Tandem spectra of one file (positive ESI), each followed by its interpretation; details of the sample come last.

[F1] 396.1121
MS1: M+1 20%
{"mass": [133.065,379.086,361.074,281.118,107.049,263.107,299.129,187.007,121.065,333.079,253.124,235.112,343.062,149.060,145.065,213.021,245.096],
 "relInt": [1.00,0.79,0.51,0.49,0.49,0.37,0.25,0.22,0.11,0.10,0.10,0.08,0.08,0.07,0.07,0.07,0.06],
 "ann": ["C9H9O+","C18H19O7S+","C18H17O6S+","","C7H7O+","","C18H19O4+","C7H7O4S+","C8H9O+","C17H17O5S+","C17H17O2+","C17H15O+","","C9H9O2+","C10H9O+","",""]}
Assignment: [M+NH4]+ of C18H18O7S; a weak lead is Enterolactone 3''-sulfate, O=C1OCC(Cc2cccc(OS(=O)(=O)O)c2)C1Cc1cccc(O)c1 or something close to it. Class: Furanoid lignans. (p = 0.53). Retention time: 108 s. Energy setting: 30.
Structure candidates for C18H18O7S [M+NH4]+, most likely first: Enterolactone 3'-sulfate, O=C1OCC(Cc2cccc(O)c2)C1Cc1cccc(OS(=O)(=O)O)c1 0.30 | Enterolactone 3''-sulfate, O=C1OCC(Cc2cccc(OS(=O)(=O)O)c2)C1Cc1cccc(O)c1 0.26 | none of these 0.44

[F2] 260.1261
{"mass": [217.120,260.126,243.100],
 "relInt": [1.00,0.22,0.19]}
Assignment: Precursor loses NH3 to 243.100, HNCO to 217.120. Candidate ion formulas, none certain: C13H17F3NO+ 0.36; C13H19NNaO3+ 0.11. Retention time: 113 s. Energy setting: 30.

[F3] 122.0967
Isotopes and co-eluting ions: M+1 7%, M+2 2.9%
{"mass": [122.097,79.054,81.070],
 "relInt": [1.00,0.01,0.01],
 "ann": ["C8H12N+ (precursor)","C6H7+","C6H9+"]}
Assignment: The ion is C8H12N+. A better scan would help confirm this. (p = 0.98). Retention time: 107 s. Energy setting: 30.

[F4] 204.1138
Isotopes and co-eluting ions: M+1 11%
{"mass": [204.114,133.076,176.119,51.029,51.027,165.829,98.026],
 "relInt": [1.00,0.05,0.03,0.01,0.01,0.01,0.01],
 "ann": ["C11H14N3O+ (precursor)","C8H9N2+","C10H14N3+","","","",""]}
Assignment: Best ion formula, uncertain: C11H14N3O+. (p = 0.88). Retention time: 110 s. Energy setting: 30.

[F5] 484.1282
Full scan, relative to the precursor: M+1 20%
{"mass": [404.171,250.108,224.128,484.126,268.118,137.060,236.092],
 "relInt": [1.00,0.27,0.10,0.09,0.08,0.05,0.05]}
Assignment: Precursor loses SO3 to 404.171. Candidate ion formulas, none certain: C21H26NO10S+ 0.86. Under C21H26NO10S+: peaks explained: 404.171 C21H26NO7+, 268.118 C13H18NO5+, 250.108 C13H16NO4+, 236.092 C12H14NO4+, 224.128 C12H18NO3+, 137.060 C8H9O2+. Retention time: 103 s. Energy setting: 30.

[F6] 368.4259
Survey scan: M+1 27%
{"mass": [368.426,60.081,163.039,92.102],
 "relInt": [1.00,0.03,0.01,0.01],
 "ann": ["C25H54N+ (precursor)","C3H10N+","",""]}
Assignment: Best ion formula, uncertain: C25H54N+. Class: Organonitrogen compounds. (p = 0.88). Retention time: 104 s. Energy setting: 30.
Structure candidates for C25H54N [M]+, most likely first: docosyl(trimethyl)azanium, CCCCCCCCCCCCCCCCCCCCCC[N+](C)(C)C 0.27 | docosan-3-yl(trimethyl)azanium, CCCCCCCCCCCCCCCCCCCC(CC)[N+](C)(C)C 0.06 | docosan-4-yl(trimethyl)azanium, CCCCCCCCCCCCCCCCCCC(CCC)[N+](C)(C)C 0.05 | docosan-6-yl(trimethyl)azanium, CCCCCCCCCCCCCCCCC(CCCCC)[N+](C)(C)C 0.05 | docosan-5-yl(trimethyl)azanium, CCCCCCCCCCCCCCCCCC(CCCC)[N+](C)(C)C 0.05 | none of these 0.52

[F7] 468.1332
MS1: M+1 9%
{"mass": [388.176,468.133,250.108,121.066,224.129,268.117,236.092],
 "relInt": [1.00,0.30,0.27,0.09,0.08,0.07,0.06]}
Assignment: Precursor loses SO3 to 388.176. Small ions: 121.066 C8H9O+. Retention time: 119 s. Energy setting: 30.

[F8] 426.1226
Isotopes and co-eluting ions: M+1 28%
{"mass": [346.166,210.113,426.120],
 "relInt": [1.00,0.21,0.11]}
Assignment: Precursor loses SO3 to 346.166. Candidate ion formulas, none certain: C19H24NO8S+ 0.80. Under C19H24NO8S+: fragments: 346.166 C19H24NO5+, 210.113 C11H16NO3+. Retention time: 112 s. Energy setting: 30.

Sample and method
Organism: Homo sapiens
Instrument: Thermo Q Exactive Plus Orbitrap
This injection: material: jejunum lumen supernatant; method: HILIC, positive mode; time: time point 9; factor: Time point 9
Project: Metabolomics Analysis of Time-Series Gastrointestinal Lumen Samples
